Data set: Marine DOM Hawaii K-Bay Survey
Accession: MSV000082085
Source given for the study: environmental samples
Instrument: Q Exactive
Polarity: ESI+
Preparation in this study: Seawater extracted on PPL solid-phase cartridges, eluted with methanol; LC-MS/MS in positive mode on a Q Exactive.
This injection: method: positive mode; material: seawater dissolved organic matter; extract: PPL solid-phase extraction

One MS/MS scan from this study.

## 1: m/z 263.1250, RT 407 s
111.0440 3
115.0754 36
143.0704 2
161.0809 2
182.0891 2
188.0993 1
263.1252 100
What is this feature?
Formula: undetermined. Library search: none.
